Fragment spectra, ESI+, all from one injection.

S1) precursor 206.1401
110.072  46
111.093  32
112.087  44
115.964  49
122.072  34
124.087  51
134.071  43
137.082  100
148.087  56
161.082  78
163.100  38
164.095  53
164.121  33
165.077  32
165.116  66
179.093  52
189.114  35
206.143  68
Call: Precursor loses NH3 to 189.114, C2H7N to 161.082. Small ions: 148.087 C8H10N3+, 134.071 C7H8N3+, 124.087 C6H10N3+, 122.072 C6H8N3+, 112.087 C5H10N3+, 110.072 C5H8N3+. Commonly read as 110.072 (histidine immonium), though other structures fit. tR 453 s.

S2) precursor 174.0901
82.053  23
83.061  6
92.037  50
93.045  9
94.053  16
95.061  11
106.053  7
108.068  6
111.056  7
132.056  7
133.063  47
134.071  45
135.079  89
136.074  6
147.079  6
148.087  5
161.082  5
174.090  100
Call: Small ions: 134.071 C7H8N3+, 132.056 C7H6N3+. tR 453 s.

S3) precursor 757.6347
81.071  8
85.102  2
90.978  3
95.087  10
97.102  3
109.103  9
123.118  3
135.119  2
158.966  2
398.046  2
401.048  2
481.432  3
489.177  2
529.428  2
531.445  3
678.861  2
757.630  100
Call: Small ions: 123.118 C9H15+, 85.102 C6H13+. tR 454 s.

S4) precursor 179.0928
95.061  24 <C5H7N2+>
96.056  8 <C4H6N3+>
97.076  12 <C5H9N2+>
110.072  26 <C5H8N3+>
111.092  10 <C6H11N2+>
112.087  17 <C5H10N3+>
116.972  10
119.049  7
122.071  11 <C6H8N3+>
136.087  29 <C7H10N3+>
137.082  100 <C6H9N4+>
137.106  9
138.102  28
139.061  11 <C5H7N4O+>
139.098  12
161.082  8 <C8H9N4+>
162.102  10
179.093  23 <C8H11N4O+ (precursor)>
Call: Tentative composition C8H11N4O+. Confidence 0.88. tR 455 s.

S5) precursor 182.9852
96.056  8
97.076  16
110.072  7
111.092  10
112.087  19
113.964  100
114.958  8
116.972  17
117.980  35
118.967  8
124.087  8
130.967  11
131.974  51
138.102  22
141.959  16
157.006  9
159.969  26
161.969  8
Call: Likely inorganic or metal-containing ion. Confidence 0.80. tR 455 s.

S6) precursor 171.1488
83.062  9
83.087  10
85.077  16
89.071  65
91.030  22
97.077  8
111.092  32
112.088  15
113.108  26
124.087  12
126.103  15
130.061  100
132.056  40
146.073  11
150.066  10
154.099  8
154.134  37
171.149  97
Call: Tentative composition C9H19N2O+. This spectrum alone may not be enough to confirm it. tR 455 s.

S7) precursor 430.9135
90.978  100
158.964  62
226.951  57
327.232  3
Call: Probably not a sample metabolite as such: salt cluster ion, C6H6O12Na7+. Confidence 0.84. tR 457 s.

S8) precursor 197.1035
83.061  18 <C4H7N2+>
85.077  36 <C4H9N2+>
91.055  17
97.078  22
100.076  15 <C5H10NO+>
110.072  100 <C5H8N3+>
111.092  39 <C6H11N2+>
112.087  74 <C5H10N3+>
113.108  15 <C6H13N2+>
114.103  16 <C5H12N3+>
137.084  33
138.102  36 <C7H12N3+>
151.098  77 <C7H11N4+>
153.115  16
155.093  31 <C6H11N4O+>
179.093  34 <C8H11N4O+>
179.132  20
197.104  20 <C8H13N4O2+ (precursor)>
Call: Likely formula C8H12N4O2 ([M+H]+, ion C8H13N4O2+). Confidence 0.84. tR 457 s.
Possible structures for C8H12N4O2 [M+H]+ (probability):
  9% 2-acetamido-3-(1H-imidazol-5-yl)propanamide, CC(=O)NC(Cc1cnc[nH]1)C(N)=O
  6% N-acetyl-2-amino-3-(1H-imidazol-5-yl)propanamide, CC(=O)NC(=O)C(N)Cc1cnc[nH]1
  3% CC(=N)NC(Cc1cnc[nH]1)C(=O)O (in silico)
  82% none of these

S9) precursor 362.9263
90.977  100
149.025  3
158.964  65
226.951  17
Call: Probably not a sample metabolite as such: salt cluster ion, C5H5O10Na6+. Confidence 0.94. tR 458 s.

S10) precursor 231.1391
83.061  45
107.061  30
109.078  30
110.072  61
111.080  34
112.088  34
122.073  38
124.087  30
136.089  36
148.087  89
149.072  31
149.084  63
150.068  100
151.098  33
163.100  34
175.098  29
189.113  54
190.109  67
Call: Small ions: 124.087 C6H10N3+, 110.072 C5H8N3+, 83.061 C4H7N2+. Commonly read as 110.072 (histidine immonium), though other structures fit. tR 458 s.

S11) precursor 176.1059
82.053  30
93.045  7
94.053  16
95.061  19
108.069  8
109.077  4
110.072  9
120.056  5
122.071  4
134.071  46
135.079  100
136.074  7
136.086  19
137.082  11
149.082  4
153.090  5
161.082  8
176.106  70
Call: Small ions: 134.071 C7H8N3+, 110.072 C5H8N3+. tR 459 s.

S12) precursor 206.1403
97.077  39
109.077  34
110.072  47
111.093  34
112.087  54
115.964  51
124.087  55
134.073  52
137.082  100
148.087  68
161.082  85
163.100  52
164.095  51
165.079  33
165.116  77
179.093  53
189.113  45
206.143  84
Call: Precursor loses NH3 to 189.113, C2H7N to 161.082. Small ions: 148.087 C8H10N3+, 124.087 C6H10N3+, 112.087 C5H10N3+, 110.072 C5H8N3+, 109.077 C6H9N2+. Commonly read as 110.072 (histidine immonium), though other structures fit. tR 459 s.

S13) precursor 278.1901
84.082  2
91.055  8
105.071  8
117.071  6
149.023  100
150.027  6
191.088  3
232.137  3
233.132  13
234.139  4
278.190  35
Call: The ion is C20H24N+. Some main peaks are unassigned, so the spectrum may be mixed. tR 459 s.

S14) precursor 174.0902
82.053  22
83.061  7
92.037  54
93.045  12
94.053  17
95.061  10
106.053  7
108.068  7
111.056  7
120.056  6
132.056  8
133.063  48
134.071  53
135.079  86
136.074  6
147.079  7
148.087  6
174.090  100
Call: Small ions: 134.071 C7H8N3+, 132.056 C7H6N3+, 120.056 C6H6N3+. tR 460 s.

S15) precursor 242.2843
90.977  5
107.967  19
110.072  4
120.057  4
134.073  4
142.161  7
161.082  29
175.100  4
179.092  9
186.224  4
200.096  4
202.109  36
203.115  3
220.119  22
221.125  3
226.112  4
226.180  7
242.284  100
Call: Tentative composition C16H36N+. Some main peaks are unassigned, so the spectrum may be mixed. tR 460 s.

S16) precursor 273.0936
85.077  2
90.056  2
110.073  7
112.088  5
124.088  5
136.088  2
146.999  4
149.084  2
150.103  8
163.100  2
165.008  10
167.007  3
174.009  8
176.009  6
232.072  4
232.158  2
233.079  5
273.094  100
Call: No annotation. tR 460 s.

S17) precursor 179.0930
95.061  24 <C5H7N2+>
96.056  9 <C4H6N3+>
97.076  13 <C5H9N2+>
110.072  22 <C5H8N3+>
111.092  10 <C6H11N2+>
112.087  16 <C5H10N3+>
116.972  13
122.071  10 <C6H8N3+>
136.087  27 <C7H10N3+>
137.082  100 <C6H9N4+>
137.106  9
138.086  8
138.102  21
139.061  12 <C5H7N4O+>
139.098  12
161.082  8 <C8H9N4+>
162.102  10
179.093  24 <C8H11N4O+ (precursor)>
Call: Likely formula C8H10N4O ([M+H]+, ion C8H11N4O+). Confidence 0.83. tR 461 s.

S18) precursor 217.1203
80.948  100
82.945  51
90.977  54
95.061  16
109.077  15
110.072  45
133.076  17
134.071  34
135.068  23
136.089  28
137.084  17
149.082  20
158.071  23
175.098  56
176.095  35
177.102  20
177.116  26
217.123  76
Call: Small ions: 158.071 C9H8N3+, 134.071 C7H8N3+, 110.072 C5H8N3+, 109.077 C6H9N2+, 95.061 C5H7N2+. Commonly read as 110.072 (histidine immonium), though other structures fit. tR 461 s.

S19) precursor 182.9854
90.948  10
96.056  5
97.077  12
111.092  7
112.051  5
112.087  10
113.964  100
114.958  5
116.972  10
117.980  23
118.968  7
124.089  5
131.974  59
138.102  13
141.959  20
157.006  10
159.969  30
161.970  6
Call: Likely inorganic or metal-containing ion. Confidence 0.80. tR 461 s.

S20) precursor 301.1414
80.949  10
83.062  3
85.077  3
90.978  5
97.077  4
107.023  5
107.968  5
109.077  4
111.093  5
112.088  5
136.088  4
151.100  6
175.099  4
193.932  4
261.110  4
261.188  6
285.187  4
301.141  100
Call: Tentative composition C16H22NaO4+. This ion alone may not settle the call. tR 462 s.

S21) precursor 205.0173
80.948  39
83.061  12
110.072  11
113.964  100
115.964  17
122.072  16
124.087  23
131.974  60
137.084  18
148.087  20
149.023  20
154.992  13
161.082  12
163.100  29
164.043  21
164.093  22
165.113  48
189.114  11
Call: Probably not a sample metabolite as such: iron adduct ion, FeC7H9N4+. A better scan would help confirm this. Confidence 0.75. tR 463 s.

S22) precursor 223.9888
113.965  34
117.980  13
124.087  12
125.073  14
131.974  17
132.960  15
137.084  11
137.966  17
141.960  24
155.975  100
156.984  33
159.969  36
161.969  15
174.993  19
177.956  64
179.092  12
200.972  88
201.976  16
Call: Likely inorganic or metal-containing ion. Confidence 0.80. tR 464 s.

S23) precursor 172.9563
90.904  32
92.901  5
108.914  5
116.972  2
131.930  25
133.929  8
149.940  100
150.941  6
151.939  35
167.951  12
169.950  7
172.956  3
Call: Likely inorganic or metal-containing ion. Confidence 0.80. tR 469 s.

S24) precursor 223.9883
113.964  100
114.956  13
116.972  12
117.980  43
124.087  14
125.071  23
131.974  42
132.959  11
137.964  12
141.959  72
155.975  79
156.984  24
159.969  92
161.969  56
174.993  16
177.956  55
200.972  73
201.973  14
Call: Likely inorganic or metal-containing ion. Confidence 0.80. tR 469 s.

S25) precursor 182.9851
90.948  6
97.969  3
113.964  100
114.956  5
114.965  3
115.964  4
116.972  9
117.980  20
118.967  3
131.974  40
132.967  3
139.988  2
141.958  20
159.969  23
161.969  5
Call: Likely inorganic or metal-containing ion. Confidence 0.80. tR 469 s.

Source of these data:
Organism or sample type: Homo sapiens
MS platform: Q Exactive
Preparation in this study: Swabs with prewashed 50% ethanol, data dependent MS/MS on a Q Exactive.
Material: skin or object surface swab
Extract: 50% ethanol swab
Dataset: MS Group 4 Person 4.1 through 4.4
Repository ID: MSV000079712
